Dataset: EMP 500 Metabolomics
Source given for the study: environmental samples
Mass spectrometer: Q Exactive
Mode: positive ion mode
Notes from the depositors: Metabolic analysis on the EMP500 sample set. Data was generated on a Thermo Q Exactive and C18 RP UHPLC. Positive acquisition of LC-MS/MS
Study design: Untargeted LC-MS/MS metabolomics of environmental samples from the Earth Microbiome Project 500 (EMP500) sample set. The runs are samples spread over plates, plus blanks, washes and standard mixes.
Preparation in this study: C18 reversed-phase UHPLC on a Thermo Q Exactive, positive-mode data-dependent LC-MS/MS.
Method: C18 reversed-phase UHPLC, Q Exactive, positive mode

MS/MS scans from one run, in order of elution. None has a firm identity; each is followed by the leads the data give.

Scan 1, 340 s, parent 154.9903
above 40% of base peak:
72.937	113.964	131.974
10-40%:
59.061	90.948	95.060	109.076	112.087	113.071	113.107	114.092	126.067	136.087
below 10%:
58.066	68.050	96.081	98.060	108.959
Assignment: Probably not a sample metabolite as such: iron adduct ion, FeC4H7N2O+.

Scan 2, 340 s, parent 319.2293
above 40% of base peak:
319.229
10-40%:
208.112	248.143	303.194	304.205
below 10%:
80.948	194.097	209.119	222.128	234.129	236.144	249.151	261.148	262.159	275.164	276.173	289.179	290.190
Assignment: No confident match or formula.

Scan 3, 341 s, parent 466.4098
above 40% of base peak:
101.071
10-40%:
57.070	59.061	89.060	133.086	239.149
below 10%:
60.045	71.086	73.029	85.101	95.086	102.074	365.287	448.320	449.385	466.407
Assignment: Ion formula C25H56NO6+; adduct and structure open. A better scan would help confirm this. Some main peaks are unassigned, so the spectrum may be mixed.

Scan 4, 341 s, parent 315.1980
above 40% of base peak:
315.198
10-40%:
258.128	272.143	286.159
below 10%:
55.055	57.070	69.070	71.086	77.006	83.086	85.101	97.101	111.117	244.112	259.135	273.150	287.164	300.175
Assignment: Neutral losses: C3H6 to 273.150, C4H8 to 259.135. Low-mass fragments fit 111.117 C8H15+, 97.101 C7H13+, 85.101 C6H13+, 83.086 C6H11+, 71.086 C5H11+, 69.070 C5H9+, 57.070 C4H9+, 55.055 C4H7+.

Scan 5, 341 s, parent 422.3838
above 40% of base peak:
89.060	133.086	195.123 [C8H19O5+]
10-40%:
57.070 [C4H9+]	59.061	71.086 [C5H11+]	85.101 [C6H13+]	377.288	380.294	404.296	405.358 [C23H49O5+ loss of NH3]	422.378
below 10%:
73.029 [C3H5O2+]	81.070 [C6H9+]	107.070 [C4H11O3+]	151.097 [C6H15O4+]	177.112	405.298
Assignment: Tentatively 2-[2-[2-(2-pentadecoxyethoxy)ethoxy]ethoxy]ethanol, CCCCCCCCCCCCCCCOCCOCCOCCOCCO or a related isomer (C23H48O5, [M+NH4]+). Likely class: Organooxygen compounds.
Chance of each structure for C23H48O5 [M+NH4]+: 2-[2-[2-(2-pentadecoxyethoxy)ethoxy]ethoxy]ethanol, CCCCCCCCCCCCCCCOCCOCCOCCOCCO, p=0.50 | other, p=0.50

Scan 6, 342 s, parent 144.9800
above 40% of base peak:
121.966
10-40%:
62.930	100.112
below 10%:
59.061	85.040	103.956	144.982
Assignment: Reads as inorganic or metal-containing ion. A better scan would help confirm this.

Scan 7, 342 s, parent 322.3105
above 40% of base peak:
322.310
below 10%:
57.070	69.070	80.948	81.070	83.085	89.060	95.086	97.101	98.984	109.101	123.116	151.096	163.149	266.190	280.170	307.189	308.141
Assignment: Ion formula C21H40NO+; adduct and structure open. Possibly formed in the source.

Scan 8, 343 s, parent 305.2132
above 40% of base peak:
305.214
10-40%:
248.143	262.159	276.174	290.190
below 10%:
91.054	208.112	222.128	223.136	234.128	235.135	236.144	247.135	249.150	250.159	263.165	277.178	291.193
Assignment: Low-mass fragments fit 91.054 C7H7+.
